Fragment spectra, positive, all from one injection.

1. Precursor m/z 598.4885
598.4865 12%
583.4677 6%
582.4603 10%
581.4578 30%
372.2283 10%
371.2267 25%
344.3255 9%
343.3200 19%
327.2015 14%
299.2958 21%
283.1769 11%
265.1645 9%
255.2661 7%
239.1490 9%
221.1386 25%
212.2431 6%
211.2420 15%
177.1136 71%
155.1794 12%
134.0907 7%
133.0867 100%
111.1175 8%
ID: Neutral losses: NH3 to 581.4578. Assigned ions: 581.4578 C31H65O9+, 371.2267 C16H35O9+, 299.2958 C19H39O2+, 211.2420 C15H31+. Tentatively CCCCCCCCCCCCCCCOCCOCCOCCOCCOCCOCCOCCOCCO or a related isomer (C31H64O9, [M+NH4]+). Likely class: Organooxygen compounds. Confidence 0.51. tR 9.9 min.
Structure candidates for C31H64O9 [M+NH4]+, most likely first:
- CCCCCCCCCCCCCCCOCCOCCOCCOCCOCCOCCOCCOCCO: 0.41
- other: 0.59

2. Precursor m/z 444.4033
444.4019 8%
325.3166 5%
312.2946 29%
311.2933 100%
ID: Best ion formula, uncertain: C26H54NO4+. Confidence 0.84. tR 9.2 min.

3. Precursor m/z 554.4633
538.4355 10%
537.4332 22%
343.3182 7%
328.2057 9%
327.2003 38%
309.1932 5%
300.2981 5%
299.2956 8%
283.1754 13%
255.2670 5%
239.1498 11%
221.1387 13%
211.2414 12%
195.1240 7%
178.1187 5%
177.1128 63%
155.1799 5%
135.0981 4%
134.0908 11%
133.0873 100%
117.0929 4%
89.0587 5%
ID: Neutral losses: NH3 to 537.4332. Fragments: 537.4332 C29H61O8+, 327.2003 C14H31O8+. Tentatively CCCCCCCCCCCCCCCOCCOCCOCCOCCOCCOCCOCCO or a related isomer (C29H60O8, [M+NH4]+). Confidence 0.54. tR 9.9 min.
Structure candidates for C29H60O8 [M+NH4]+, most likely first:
- CCCCCCCCCCCCCCCOCCOCCOCCOCCOCCOCCOCCO: 0.54
- other: 0.46

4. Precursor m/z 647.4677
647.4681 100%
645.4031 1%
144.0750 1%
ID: Best ion formula, uncertain: C33H68NaO10+. This scan alone may not settle the call. tR 9.8 min.

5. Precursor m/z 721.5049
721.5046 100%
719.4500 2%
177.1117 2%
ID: Ion C36H74NaO12+, likely [M+Na]+ of C36H74O12; structure open. This ion alone may not settle the call. Confidence 0.81. tR 9.3 min.

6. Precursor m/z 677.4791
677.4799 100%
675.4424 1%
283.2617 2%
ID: Tentatively CCCCCCCCCCCCCCOCCOCCOCCOCCOCCOCCOCCOCCOCCOCCO or a related isomer (C34H70O11, [M+Na]+). Likely class: Organooxygen compounds. This ion alone may not settle the call. Confidence 0.51. tR 9.3 min.

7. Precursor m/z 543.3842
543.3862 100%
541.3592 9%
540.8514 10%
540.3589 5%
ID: Composition C28H56NaO8+; not identified further. This ion alone may not settle the call. tR 9.9 min.

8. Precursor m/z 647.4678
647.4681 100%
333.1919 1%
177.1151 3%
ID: Composition C33H68NaO10+; not identified further. This ion alone may not settle the call. tR 9.8 min.

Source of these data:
Study organism: Homo sapiens
Acquired on: maXis
Run details: material: child mattress dust; health: no asthma
Project: Mattress Dust
Repository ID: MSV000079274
